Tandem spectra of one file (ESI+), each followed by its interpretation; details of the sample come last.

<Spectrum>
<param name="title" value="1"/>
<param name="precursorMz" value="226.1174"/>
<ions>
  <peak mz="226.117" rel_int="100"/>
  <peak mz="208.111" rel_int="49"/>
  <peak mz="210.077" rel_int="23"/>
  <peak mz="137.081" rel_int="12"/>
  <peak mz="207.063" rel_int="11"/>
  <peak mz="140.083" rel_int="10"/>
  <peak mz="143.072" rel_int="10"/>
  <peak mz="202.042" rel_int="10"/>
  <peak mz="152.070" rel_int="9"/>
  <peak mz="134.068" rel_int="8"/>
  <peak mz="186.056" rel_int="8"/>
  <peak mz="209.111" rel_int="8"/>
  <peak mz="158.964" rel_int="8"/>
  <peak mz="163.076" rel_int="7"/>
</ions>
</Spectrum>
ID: Ion formula probably C10H16N3O3+. The call may need more than this one scan. tR 114 s.

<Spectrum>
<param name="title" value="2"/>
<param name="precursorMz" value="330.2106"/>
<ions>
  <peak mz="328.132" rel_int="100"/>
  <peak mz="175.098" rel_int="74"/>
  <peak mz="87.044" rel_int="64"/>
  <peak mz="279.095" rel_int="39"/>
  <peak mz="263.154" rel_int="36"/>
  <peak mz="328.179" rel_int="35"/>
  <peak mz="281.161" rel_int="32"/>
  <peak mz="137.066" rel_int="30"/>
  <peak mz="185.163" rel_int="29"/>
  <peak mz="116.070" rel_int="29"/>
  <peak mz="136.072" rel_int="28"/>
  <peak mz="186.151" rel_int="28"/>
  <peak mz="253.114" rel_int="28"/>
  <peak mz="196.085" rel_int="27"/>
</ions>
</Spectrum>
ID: Small ions: 116.070 C5H10NO2+, 87.044 C4H7O2+. tR 134 s.

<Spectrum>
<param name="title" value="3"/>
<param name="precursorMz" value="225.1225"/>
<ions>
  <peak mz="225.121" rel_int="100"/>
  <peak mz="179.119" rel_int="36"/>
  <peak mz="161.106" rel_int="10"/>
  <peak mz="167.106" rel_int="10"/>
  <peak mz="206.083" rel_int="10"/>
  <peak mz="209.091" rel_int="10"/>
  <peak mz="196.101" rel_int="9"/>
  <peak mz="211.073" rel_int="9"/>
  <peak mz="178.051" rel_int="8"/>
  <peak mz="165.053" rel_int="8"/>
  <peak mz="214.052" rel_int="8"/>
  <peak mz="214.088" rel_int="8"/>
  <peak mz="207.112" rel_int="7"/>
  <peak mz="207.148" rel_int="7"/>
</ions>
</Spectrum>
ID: Ion formula probably C11H17N2O3+. A better scan would help confirm this. tR 135 s.

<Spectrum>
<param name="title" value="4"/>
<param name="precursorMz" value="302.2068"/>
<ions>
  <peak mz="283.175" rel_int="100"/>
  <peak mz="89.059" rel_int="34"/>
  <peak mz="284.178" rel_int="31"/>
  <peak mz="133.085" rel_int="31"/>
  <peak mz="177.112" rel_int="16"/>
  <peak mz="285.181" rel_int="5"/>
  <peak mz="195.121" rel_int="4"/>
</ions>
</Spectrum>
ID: Probably not a sample metabolite as such: magnesium adduct ion, MgC16H31O2Na+. tR 126 s.

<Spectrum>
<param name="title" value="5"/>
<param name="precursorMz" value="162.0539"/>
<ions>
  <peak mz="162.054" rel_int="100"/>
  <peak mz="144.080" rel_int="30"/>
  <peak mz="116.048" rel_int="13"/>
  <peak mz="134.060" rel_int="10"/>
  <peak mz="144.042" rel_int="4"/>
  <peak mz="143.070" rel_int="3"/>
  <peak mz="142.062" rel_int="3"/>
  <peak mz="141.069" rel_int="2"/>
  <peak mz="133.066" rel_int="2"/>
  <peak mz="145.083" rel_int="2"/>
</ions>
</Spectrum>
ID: Composition C9H8NO2+; not identified further. May be an in-source fragment. tR 118 s.

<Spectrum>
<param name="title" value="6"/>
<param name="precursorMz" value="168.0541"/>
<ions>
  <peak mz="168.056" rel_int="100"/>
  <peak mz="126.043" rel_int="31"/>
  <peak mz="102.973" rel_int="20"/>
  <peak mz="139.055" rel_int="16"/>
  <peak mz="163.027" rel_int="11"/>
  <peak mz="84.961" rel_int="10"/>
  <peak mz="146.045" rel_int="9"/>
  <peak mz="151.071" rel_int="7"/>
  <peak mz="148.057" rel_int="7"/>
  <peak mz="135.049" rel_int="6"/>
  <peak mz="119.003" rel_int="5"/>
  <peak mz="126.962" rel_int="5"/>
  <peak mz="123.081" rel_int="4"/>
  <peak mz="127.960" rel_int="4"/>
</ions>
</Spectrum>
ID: Neutral losses: C2H2O to 126.043. tR 129 s.

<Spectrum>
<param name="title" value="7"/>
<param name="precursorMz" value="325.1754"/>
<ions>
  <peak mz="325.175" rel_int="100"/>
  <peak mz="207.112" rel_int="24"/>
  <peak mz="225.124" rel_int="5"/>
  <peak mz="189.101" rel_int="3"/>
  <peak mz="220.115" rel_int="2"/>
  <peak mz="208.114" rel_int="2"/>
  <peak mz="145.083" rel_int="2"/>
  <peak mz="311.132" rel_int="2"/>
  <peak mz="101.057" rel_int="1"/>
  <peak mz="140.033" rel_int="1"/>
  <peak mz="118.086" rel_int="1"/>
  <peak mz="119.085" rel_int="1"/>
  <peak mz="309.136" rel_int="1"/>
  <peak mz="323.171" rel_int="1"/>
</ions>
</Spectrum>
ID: Likely formula C16H24N2O5 ([M+H]+, ion C16H25N2O5+). tR 130 s.
Assigned peaks: 118.086 C5H12NO2+; 119.085 C9H11+; 189.101 C11H13N2O+; 207.112 C11H15N2O2+; 225.124 C11H17N2O3+; 325.175 precursor

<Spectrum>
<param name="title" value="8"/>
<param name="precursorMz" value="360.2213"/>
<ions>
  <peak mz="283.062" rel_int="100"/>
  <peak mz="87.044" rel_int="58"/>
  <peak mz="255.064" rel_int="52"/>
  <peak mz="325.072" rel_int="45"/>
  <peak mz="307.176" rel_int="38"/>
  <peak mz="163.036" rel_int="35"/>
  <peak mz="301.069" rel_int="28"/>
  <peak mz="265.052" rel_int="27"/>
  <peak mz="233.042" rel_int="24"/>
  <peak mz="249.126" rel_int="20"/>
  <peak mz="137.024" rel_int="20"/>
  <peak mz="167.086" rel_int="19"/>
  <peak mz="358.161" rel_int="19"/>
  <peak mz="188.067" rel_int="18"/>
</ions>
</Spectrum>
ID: Small ions: 87.044 C4H7O2+. tR 132 s.

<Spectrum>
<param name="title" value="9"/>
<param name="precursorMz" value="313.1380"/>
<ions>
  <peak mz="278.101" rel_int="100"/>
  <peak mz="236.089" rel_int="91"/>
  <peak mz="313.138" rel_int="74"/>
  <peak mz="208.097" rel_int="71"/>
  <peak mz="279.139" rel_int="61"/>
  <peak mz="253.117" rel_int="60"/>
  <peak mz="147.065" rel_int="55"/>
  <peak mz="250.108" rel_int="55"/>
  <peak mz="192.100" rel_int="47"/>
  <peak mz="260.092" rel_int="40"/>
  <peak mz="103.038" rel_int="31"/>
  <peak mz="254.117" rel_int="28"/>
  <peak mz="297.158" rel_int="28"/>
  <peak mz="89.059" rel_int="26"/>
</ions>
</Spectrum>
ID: Ion formula probably C14H21N2O6+. A better scan would help confirm this. tR 122 s.

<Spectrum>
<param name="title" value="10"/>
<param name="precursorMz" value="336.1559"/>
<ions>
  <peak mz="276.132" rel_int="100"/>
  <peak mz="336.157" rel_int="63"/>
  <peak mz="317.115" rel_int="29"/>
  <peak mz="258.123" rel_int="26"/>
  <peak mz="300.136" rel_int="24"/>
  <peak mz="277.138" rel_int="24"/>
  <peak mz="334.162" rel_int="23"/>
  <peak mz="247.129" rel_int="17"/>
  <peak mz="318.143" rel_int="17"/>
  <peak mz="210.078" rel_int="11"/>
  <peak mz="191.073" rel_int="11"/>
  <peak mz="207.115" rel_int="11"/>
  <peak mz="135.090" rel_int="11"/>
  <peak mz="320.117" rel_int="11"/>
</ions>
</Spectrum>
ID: Neutral losses: H2O to 318.143. Formula candidates: C16H22N3O5+ 0.22. tR 120 s.

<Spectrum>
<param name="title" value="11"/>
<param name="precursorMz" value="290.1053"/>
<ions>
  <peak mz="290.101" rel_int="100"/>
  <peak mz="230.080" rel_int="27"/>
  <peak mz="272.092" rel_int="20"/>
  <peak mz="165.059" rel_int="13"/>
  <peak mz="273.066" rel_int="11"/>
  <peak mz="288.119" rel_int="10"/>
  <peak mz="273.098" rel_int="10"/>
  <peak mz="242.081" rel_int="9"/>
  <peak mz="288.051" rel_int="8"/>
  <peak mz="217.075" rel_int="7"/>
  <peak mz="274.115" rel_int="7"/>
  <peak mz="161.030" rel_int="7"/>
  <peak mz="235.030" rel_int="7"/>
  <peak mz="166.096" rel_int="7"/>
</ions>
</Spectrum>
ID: No annotation. tR 124 s.

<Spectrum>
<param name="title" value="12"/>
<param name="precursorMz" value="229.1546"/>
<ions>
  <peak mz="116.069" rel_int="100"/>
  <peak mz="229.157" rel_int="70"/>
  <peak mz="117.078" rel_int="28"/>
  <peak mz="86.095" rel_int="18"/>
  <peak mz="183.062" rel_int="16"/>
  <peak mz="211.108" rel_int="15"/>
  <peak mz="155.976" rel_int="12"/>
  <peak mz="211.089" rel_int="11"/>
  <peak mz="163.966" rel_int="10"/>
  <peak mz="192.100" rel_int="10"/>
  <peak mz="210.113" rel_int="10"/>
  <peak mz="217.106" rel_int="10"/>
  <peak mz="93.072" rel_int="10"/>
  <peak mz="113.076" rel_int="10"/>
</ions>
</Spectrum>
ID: Small ions: 86.095 C5H12N+. Commonly read as 86.095 (leucine or isoleucine immonium), though other structures fit. tR 108 s.

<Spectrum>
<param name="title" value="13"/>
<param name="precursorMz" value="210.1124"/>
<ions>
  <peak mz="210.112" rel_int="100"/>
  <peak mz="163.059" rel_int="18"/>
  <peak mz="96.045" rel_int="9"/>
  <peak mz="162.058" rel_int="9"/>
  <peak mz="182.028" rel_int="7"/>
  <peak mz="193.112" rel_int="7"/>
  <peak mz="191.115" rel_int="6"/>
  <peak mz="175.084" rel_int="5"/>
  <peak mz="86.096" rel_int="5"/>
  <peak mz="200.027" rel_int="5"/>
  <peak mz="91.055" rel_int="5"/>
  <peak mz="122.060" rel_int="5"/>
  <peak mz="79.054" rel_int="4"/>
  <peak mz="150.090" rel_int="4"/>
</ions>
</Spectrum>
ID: Likely formula C11H15NO3 ([M+H]+, ion C11H16NO3+). tR 117 s.

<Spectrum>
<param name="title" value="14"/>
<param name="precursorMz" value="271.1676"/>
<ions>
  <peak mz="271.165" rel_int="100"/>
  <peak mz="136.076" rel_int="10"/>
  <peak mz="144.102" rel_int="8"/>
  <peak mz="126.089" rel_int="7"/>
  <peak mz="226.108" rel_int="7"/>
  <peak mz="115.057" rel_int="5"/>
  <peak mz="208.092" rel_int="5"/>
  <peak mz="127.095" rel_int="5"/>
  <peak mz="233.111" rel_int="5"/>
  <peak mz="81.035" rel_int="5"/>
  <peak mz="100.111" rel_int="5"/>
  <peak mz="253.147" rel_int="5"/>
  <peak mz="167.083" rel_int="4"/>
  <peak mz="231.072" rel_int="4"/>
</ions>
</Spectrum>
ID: Neutral losses: C2H7N to 226.108. Small ions: 100.111 C6H14N+. tR 133 s.

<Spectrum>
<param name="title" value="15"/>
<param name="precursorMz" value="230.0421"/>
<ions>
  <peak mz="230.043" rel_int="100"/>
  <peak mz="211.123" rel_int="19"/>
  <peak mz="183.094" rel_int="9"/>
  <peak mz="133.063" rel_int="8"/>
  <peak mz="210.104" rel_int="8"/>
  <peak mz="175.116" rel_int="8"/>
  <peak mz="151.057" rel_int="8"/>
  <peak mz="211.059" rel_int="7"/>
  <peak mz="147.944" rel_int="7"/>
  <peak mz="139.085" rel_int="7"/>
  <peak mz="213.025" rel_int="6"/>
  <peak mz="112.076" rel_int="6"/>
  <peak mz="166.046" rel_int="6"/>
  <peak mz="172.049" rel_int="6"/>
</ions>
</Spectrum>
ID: Ion formula probably C10H9NNaO4+. This ion alone may not settle the call. tR 120 s.

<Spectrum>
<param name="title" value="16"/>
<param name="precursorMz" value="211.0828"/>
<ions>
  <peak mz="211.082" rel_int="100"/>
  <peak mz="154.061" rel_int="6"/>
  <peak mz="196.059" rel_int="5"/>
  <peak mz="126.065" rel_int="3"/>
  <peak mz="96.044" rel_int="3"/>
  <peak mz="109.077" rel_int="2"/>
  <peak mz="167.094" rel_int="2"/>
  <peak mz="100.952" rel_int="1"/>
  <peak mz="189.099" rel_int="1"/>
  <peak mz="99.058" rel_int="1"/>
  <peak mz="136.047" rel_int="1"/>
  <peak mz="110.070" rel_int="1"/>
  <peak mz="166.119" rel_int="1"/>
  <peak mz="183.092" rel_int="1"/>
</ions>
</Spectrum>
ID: Tentatively 1,3,7-trimethyluric acid, Cn1c(=O)c2c(nc(O)n2C)n(C)c1=O (C8H10N4O3, [M+H]+). tR 114 s.

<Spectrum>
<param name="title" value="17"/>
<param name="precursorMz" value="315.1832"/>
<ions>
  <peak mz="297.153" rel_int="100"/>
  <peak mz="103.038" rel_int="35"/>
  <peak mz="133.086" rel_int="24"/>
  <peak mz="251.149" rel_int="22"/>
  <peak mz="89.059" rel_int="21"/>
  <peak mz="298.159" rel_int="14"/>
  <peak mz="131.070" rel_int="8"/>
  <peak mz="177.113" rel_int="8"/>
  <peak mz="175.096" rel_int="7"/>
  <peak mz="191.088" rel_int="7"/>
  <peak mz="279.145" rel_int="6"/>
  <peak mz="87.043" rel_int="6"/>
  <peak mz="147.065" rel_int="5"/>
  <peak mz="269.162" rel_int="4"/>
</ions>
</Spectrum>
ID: Probably not a sample metabolite as such: magnesium adduct ion, MgC15H31O3S+. tR 128 s.

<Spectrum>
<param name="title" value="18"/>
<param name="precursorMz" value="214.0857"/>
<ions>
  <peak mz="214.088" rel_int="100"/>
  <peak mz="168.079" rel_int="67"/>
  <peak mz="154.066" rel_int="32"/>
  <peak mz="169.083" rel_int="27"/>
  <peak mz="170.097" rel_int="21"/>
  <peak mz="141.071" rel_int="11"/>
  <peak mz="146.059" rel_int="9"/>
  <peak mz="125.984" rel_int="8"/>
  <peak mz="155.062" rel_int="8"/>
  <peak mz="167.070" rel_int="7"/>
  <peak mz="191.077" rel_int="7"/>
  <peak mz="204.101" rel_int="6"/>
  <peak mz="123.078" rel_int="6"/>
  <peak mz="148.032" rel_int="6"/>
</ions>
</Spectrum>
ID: Neutral losses: CH2O2 to 168.079. Small ions: 170.097 C12H12N+. tR 130 s.

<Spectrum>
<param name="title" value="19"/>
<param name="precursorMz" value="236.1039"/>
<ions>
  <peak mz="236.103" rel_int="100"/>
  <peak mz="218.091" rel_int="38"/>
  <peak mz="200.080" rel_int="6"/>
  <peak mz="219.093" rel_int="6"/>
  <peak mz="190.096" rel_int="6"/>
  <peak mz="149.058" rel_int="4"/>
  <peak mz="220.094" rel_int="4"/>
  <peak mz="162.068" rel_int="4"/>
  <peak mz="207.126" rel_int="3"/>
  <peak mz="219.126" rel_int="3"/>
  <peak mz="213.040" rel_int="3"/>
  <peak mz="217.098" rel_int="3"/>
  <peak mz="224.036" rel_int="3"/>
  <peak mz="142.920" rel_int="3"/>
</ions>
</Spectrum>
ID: Ion formula probably C11H14N3O3+. A better scan would help confirm this. tR 108 s.
Assigned peaks: 149.058 C9H9O2+ (loss of C2H5N3O); 190.096 C10H12N3O+ (loss of CH2O2); 200.080 C11H10N3O+ (loss of 2 H2O); 218.091 C11H12N3O2+ (loss of H2O); 236.103 precursor

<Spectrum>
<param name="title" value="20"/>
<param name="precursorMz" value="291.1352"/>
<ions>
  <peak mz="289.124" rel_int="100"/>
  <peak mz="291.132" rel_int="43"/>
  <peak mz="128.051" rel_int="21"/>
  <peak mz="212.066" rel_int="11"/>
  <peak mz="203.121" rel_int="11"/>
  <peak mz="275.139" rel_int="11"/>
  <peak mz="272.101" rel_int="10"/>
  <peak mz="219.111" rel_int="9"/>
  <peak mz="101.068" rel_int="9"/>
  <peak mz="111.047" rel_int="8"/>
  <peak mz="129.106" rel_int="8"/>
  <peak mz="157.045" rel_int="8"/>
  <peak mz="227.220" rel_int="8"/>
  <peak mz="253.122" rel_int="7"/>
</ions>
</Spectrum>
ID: Ion formula probably C15H19N2O4+. A better scan would help confirm this. tR 133 s.

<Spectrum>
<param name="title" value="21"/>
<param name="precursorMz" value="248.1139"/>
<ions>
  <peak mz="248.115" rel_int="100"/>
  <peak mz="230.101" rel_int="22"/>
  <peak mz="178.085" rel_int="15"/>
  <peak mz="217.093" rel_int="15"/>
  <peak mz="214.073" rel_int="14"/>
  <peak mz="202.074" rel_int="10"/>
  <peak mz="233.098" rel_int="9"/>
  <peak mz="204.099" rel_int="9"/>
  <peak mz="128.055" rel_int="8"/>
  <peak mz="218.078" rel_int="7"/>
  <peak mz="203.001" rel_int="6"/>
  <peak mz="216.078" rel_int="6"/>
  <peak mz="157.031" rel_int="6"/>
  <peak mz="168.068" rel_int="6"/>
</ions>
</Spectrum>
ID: Neutral losses: H2O to 230.101. Formula candidates: C10H18NO6+ 0.33. tR 102 s.

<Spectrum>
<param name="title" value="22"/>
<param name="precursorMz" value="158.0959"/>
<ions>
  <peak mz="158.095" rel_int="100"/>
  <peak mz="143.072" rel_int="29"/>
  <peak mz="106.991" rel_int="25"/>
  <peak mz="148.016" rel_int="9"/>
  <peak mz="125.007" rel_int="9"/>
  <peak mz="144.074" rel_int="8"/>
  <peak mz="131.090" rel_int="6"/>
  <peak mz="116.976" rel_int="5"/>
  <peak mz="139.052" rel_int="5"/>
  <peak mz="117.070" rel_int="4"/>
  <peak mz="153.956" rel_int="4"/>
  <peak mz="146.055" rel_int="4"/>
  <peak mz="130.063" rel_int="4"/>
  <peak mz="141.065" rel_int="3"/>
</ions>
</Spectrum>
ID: Ion formula probably C11H12N+. May be an in-source fragment. tR 127 s.

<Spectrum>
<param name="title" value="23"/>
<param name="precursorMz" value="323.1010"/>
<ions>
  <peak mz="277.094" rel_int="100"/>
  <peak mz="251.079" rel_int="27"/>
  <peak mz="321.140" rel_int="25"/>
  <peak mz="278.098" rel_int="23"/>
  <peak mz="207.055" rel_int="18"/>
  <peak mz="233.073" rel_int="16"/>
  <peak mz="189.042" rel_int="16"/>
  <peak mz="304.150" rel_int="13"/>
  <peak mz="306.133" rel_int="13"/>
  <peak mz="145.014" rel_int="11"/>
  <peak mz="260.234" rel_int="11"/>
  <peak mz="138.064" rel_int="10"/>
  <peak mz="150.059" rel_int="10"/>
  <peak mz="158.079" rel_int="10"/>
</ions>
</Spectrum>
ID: Ion formula probably C18H15N2O4+. A better scan would help confirm this. tR 104 s.

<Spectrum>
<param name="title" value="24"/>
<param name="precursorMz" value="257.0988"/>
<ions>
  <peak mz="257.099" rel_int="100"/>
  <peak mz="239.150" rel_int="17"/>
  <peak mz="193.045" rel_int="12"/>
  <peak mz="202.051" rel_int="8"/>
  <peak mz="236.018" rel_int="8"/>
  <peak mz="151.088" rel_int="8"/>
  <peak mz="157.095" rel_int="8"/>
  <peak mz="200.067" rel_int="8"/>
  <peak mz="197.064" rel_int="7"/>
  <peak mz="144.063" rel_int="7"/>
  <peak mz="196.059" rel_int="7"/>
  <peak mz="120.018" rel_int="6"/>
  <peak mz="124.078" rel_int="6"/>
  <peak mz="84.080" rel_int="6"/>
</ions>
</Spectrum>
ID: Small ions: 84.080 C5H10N+. Commonly read as 84.080 (lysine or pipecolate immonium), though other structures fit. tR 123 s.

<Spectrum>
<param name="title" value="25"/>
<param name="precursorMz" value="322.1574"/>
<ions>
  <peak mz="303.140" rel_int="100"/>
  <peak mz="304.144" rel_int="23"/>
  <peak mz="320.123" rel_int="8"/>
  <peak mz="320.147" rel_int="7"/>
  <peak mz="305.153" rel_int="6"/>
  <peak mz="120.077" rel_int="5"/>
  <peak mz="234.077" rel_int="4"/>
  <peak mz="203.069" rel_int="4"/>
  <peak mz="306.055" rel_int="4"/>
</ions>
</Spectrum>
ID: Not annotated. tR 116 s.

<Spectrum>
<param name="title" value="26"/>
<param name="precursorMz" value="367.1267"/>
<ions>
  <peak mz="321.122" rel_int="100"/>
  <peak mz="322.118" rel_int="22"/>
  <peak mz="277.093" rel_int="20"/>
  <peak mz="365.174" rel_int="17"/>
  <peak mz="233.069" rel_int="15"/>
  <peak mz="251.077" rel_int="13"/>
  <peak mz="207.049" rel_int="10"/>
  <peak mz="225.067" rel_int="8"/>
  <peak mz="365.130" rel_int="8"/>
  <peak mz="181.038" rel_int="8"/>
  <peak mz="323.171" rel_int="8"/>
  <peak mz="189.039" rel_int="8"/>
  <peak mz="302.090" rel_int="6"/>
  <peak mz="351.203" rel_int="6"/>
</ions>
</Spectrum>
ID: Likely formula C20H18N2O5 ([M+H]+, ion C20H19N2O5+). A better scan would help confirm this. tR 127 s.
Assigned peaks: 233.069 C15H9N2O+; 251.077 C12H13NO5+•; 277.093 C14H15NO5+•; 321.122 C19H17N2O3+ (loss of CH2O2)

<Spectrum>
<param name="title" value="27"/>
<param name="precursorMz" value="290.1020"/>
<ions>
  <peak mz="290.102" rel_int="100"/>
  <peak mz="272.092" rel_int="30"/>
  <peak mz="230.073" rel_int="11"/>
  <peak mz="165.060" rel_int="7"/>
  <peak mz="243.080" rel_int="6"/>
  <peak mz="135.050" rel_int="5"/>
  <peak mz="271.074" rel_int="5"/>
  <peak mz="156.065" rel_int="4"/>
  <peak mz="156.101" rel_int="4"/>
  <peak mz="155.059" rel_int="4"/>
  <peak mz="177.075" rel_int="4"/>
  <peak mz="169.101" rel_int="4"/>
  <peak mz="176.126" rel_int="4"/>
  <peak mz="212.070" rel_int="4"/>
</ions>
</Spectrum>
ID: Ion formula probably C15H16NO5+. tR 125 s.

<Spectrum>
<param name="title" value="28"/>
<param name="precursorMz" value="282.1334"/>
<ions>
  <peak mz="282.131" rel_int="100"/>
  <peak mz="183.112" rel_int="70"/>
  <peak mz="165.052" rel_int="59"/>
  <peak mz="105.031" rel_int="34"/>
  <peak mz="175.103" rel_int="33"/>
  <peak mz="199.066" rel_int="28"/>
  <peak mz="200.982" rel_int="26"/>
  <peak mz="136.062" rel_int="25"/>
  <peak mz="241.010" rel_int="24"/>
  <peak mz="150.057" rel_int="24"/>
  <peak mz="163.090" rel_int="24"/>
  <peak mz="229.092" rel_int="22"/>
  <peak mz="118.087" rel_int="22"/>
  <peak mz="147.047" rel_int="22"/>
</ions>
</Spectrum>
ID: Ion formula probably C14H20NO5+. A better scan would help confirm this. Some main peaks are unassigned, so the spectrum may be mixed. tR 113 s.

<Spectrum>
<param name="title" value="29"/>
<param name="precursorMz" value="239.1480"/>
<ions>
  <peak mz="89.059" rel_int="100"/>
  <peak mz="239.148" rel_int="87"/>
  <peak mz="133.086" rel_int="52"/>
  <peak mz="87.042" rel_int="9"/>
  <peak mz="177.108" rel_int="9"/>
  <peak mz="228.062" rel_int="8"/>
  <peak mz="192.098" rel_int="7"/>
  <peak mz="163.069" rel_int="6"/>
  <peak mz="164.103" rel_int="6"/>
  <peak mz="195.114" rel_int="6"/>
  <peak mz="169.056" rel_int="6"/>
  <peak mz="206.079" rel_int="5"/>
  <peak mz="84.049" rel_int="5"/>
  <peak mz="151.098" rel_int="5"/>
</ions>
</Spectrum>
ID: [M+H]+ of C10H22O6; a weak lead is pentaethylene glycol, OCCOCCOCCOCCOCCO or something close to it. tR 98 s.
Structure candidates for C10H22O6 [M+H]+, most likely first: 43% pentaethylene glycol, OCCOCCOCCOCCOCCO; 57% not listed
Assigned peaks: 89.059 C4H9O2+; 133.086 C6H13O3+; 239.148 precursor

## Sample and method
Source: Homo sapiens
Mass spectrometer: maXis
Study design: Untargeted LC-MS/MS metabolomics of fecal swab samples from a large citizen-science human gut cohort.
Material: feces
Extract: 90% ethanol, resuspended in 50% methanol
Clinical group: healthy
Study: AmericanGut3K dataset
Keywords: Fecal
